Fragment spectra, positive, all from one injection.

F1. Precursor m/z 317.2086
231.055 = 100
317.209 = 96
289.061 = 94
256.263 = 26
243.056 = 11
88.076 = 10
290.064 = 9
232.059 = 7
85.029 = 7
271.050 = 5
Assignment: Ion formula C18H30NaO3+; adduct and structure open. Another ion of the same compound would help confirm this. Elutes at 72 s.

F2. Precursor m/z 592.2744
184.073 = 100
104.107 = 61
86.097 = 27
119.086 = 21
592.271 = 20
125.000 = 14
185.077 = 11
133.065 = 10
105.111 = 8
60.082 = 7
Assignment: By mass alone: 119.086 C9H11+, 104.107 C5H14NO+, 86.097 C5H12N+, 60.082 C3H10N+. Commonly read as 104.107 (choline), though other structures fit. Elutes at 72 s.

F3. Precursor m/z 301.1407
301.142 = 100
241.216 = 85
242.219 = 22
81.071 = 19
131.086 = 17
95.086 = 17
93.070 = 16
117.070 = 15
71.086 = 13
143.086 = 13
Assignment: C16H22NaO4+; most likely C16H22O4 as [M+Na]+. No structure assigned. Elutes at 73 s.
Peak assignments: 301.142 C16H22NaO4+ precursor; 143.086 C11H11+; 131.086 C10H11+; 117.070 C9H9+; 95.086 C7H11+; 93.070 C7H9+; 81.071 C6H9+; 71.086 C5H11+

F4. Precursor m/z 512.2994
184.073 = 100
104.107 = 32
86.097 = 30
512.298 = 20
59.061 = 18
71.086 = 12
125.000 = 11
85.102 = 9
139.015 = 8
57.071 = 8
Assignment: A weak lead: PC 15:0;O, C23H46NO9P, [M+H]+. Elutes at 74 s.
Peak assignments: 512.298 C23H47NO9P+ precursor; 139.015 C3H8O4P+; 125.000 C2H6O4P+; 104.107 C5H14NO+; 86.097 C5H12N+; 85.102 C6H13+; 71.086 C5H11+; 57.071 C4H9+

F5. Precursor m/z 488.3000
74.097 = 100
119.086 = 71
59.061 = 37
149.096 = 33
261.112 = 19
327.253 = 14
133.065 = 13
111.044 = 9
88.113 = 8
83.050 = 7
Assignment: By mass alone: 119.086 C9H11+, 88.113 C5H14N+, 74.097 C4H12N+, 59.061 C2H7N2+. Elutes at 67 s.

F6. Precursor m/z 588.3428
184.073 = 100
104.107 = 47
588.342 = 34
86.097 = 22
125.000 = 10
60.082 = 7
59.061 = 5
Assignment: By mass alone: 104.107 C5H14NO+, 86.097 C5H12N+, 60.082 C3H10N+. Commonly read as 104.107 (choline), though other structures fit. Elutes at 70 s.

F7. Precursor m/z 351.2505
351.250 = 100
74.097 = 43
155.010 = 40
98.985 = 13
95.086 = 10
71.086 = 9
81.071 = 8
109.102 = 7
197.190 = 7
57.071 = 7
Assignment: Best ion formula, uncertain: C19H36NaO4+. Elutes at 69 s.

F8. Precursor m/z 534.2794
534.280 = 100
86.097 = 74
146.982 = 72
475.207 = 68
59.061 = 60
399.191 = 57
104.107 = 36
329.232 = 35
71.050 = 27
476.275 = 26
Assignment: A weak lead: PC 15:0;O, C23H46NO9P, [M+Na]+. Elutes at 64 s.
Peak assignments: 534.280 C23H46NNaO9P+ precursor; 475.207 C20H37NaO9P+ loss of C3H9N; 399.191 C18H33NaO6P+; 146.982 C2H5NaO4P+; 104.107 C5H14NO+; 86.097 C5H12N+; 71.050 C4H7O+

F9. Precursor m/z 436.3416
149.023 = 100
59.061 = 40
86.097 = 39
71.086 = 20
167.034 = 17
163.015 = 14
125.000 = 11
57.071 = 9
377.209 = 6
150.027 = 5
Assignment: Best ion formula, uncertain: C26H46NO4+. Elutes at 74 s.
Peak assignments: 167.034 C8H7O4+; 149.023 C8H5O3+; 71.086 C5H11+; 57.071 C4H9+

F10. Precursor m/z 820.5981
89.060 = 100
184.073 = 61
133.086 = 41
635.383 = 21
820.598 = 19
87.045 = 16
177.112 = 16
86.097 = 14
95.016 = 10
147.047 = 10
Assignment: By mass alone: 89.060 C4H9O2+, 87.045 C4H7O2+, 86.097 C5H12N+. Commonly read as 89.060 (polyethylene glycol unit), though other structures fit. Elutes at 80 s.

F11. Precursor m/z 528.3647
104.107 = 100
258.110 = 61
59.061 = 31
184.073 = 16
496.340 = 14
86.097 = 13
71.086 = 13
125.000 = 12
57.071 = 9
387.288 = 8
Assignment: Mass differences fit CH4O to 496.340. By mass alone: 104.107 C5H14NO+, 86.097 C5H12N+, 71.086 C5H11+, 59.061 C2H7N2+, 57.071 C4H9+. Commonly read as 104.107 (choline), though other structures fit. Elutes at 74 s.

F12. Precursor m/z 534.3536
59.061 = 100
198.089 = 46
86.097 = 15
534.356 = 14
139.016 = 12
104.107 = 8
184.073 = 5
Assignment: Best ion formula, uncertain: C27H53NO7P+. Some main peaks are unassigned, so the spectrum may be mixed. Elutes at 78 s.

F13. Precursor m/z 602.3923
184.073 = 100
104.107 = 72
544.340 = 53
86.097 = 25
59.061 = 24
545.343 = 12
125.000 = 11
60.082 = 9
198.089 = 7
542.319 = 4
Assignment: By mass alone: 104.107 C5H14NO+, 86.097 C5H12N+, 60.082 C3H10N+, 59.061 C2H7N2+. Commonly read as 104.107 (choline), though other structures fit. Elutes at 76 s.

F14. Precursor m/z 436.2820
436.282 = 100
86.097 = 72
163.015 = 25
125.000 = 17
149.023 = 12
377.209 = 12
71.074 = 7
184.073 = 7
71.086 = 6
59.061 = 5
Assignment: Best ion formula, uncertain: C21H43NO6P+. Another ion of the same compound would help confirm this. Elutes at 65 s.
Peak assignments: 436.282 C21H43NO6P+ precursor; 377.209 C18H34O6P+ loss of C3H9N; 163.015 C5H8O4P+; 149.023 C8H5O3+; 125.000 C2H6O4P+; 86.097 C5H12N+; 71.086 C5H11+

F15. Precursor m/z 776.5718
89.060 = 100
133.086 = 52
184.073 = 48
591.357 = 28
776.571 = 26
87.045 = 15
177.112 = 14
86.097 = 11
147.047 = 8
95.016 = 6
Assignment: By mass alone: 89.060 C4H9O2+, 87.045 C4H7O2+, 86.097 C5H12N+. Commonly read as 89.060 (polyethylene glycol unit), though other structures fit. Elutes at 79 s.

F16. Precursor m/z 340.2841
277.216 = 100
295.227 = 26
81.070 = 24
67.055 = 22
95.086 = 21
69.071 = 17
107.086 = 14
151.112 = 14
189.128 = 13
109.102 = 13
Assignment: C20H38NO3+; most likely C20H34O3 as [M+NH4]+. No structure assigned. Elutes at 79 s.
Ranked candidates for C20H34O3 [M+NH4]+: ethyl 9-(5-pentylfuran-2-yl)nonanoate, CCCCCc1ccc(CCCCCCCCC(=O)OCC)o1, p=0.30; 11-(5-pentylfuran-2-yl)undecanoic acid, CCCCCc1ccc(CCCCCCCCCCC(=O)O)o1, p=0.04; other, p=0.66
Peak assignments: 295.227 C18H31O3+ loss of C2H7N; 277.216 C18H29O2+ loss of C2H9NO; 151.112 C10H15O+; 109.102 C8H13+; 107.086 C8H11+; 95.086 C7H11+; 81.070 C6H9+; 69.071 C5H9+; 67.055 C5H7+

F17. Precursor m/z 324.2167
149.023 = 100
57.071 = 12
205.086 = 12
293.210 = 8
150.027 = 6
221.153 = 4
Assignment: C18H30NO4+; most likely C18H26O4 as [M+NH4]+. No structure assigned. Elutes at 69 s.
Peak assignments: 221.153 C14H21O2+; 149.023 C8H5O3+; 57.071 C4H9+

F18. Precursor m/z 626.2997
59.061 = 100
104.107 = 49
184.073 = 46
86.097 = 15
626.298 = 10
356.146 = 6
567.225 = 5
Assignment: By mass alone: 104.107 C5H14NO+, 86.097 C5H12N+, 59.061 C2H7N2+. Commonly read as 104.107 (choline), though other structures fit. Elutes at 76 s.

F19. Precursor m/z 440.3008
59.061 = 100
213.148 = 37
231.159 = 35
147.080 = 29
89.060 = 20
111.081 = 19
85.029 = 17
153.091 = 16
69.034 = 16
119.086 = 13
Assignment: By mass alone: 119.086 C9H11+, 89.060 C4H9O2+, 85.029 C4H5O2+, 59.061 C2H7N2+. Commonly read as 89.060 (polyethylene glycol unit), though other structures fit. Elutes at 69 s.

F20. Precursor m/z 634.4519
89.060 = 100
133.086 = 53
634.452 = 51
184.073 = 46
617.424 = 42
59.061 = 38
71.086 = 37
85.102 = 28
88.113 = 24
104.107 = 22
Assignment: By mass alone: 104.107 C5H14NO+, 89.060 C4H9O2+, 88.113 C5H14N+, 85.102 C6H13+, 71.086 C5H11+, 59.061 C2H7N2+. Commonly read as 104.107 (choline), 89.060 (polyethylene glycol unit), though other structures fit. Elutes at 78 s.

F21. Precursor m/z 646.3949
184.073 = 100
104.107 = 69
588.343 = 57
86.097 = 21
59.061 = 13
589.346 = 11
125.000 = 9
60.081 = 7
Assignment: By mass alone: 104.107 C5H14NO+, 86.097 C5H12N+, 60.081 C3H10N+, 59.061 C2H7N2+. Commonly read as 104.107 (choline), though other structures fit. Elutes at 76 s.

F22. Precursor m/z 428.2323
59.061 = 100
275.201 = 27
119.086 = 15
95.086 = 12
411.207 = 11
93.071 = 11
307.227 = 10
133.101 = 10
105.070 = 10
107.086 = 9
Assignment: Mass differences fit NH3 to 411.207. Candidate ion formulas, none certain: C27H30N3O2+ (95% of fragment height); C19H34N5O4S+ (100% of fragment height). If right, neutral C27H29N3O2, [M+H]+. If C27H30N3O2+: peaks explained: 411.207 C27H27N2O2+, 133.101 C10H13+, 119.086 C9H11+, 107.086 C8H11+, 105.070 C8H9+, 95.086 C7H11+, 93.071 C7H9+, 59.061 C2H7N2+. Elutes at 76 s.

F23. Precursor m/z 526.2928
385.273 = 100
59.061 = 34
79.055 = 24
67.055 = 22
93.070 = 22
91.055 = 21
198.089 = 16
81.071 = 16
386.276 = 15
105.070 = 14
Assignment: Ion formula C27H45NO7P+; adduct and structure open. Elutes at 67 s.
Peak assignments: 198.089 C6H17NO4P+; 105.070 C8H9+; 93.070 C7H9+; 91.055 C7H7+; 81.071 C6H9+; 79.055 C6H7+; 67.055 C5H7+

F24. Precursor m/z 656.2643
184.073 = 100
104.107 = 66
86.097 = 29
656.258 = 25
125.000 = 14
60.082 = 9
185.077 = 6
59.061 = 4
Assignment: By mass alone: 104.107 C5H14NO+, 86.097 C5H12N+, 60.082 C3H10N+. Commonly read as 104.107 (choline), though other structures fit. Elutes at 65 s.

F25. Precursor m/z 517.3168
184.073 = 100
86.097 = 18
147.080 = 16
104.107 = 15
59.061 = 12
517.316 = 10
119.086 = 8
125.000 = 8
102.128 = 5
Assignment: By mass alone: 119.086 C9H11+, 104.107 C5H14NO+, 86.097 C5H12N+, 59.061 C2H7N2+. Commonly read as 104.107 (choline), though other structures fit. Elutes at 70 s.

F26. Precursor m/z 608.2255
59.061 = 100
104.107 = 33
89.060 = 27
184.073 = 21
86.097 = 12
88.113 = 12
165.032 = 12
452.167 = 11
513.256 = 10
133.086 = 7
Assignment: By mass alone: 104.107 C5H14NO+, 89.060 C4H9O2+, 88.113 C5H14N+, 86.097 C5H12N+, 59.061 C2H7N2+. Commonly read as 104.107 (choline), 89.060 (polyethylene glycol unit), though other structures fit. Elutes at 71 s.

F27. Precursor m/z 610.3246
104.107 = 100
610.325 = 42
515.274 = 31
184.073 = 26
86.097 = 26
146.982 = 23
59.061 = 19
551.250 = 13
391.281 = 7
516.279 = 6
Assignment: By mass alone: 104.107 C5H14NO+, 86.097 C5H12N+, 59.061 C2H7N2+. Commonly read as 104.107 (choline), though other structures fit. Elutes at 72 s.

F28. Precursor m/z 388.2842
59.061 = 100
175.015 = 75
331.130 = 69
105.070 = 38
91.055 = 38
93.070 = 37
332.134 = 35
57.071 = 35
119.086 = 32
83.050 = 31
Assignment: By mass alone: 119.086 C9H11+, 105.070 C8H9+, 93.070 C7H9+, 91.055 C7H7+, 59.061 C2H7N2+, 57.071 C4H9+. Commonly read as 91.055 (benzyl or tropylium), though other structures fit. Elutes at 64 s.

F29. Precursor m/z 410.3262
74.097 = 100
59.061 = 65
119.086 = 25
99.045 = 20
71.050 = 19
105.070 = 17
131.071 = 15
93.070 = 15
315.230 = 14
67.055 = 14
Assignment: By mass alone: 119.086 C9H11+, 105.070 C8H9+, 93.070 C7H9+, 74.097 C4H12N+, 67.055 C5H7+, 59.061 C2H7N2+. Elutes at 76 s.

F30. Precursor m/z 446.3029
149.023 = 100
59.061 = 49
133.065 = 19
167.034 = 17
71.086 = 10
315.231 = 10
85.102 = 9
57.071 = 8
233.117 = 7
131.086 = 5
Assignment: By mass alone: 85.102 C6H13+, 71.086 C5H11+, 59.061 C2H7N2+, 57.071 C4H9+. Elutes at 78 s.

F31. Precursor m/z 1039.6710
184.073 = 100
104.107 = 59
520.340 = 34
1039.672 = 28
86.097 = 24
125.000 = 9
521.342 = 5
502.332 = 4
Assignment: Best ion formula, uncertain: C52H101N2O14P2+. Elutes at 75 s.
Peak assignments: 1039.672 C52H101N2O14P2+ precursor; 125.000 C2H6O4P+; 104.107 C5H14NO+; 86.097 C5H12N+

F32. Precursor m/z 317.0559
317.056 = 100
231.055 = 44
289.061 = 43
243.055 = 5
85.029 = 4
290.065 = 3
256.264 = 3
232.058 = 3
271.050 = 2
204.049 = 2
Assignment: Mass differences fit CO to 289.061, C2H2O3 to 243.055, C3H2O3 to 231.055. By mass alone: 85.029 C4H5O2+. Candidate ion formulas, none certain: C10H13N4O6S+ (88% of fragment height). Elutes at 71 s.

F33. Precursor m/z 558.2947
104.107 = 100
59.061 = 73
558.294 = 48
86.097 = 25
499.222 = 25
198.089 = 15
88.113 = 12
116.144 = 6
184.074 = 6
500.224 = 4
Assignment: Probably LPC 18:2, C26H50NO7P, as [M+K]+. Another ion of the same compound would help confirm this. Elutes at 74 s.
Peak assignments: 558.294 C26H50KNO7P+ precursor; 499.222 C23H41KO7P+ loss of C3H9N; 116.144 C7H18N+; 104.107 C5H14NO+; 88.113 C5H14N+; 86.097 C5H12N+

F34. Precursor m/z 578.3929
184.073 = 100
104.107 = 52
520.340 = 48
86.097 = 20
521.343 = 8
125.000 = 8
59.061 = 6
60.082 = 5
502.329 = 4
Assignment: By mass alone: 104.107 C5H14NO+, 86.097 C5H12N+, 59.061 C2H7N2+. Commonly read as 104.107 (choline), though other structures fit. Elutes at 73 s.

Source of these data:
Organism or sample type: Homo sapiens
Material: plasma
Extract: chloroform/methanol (2:1)
Data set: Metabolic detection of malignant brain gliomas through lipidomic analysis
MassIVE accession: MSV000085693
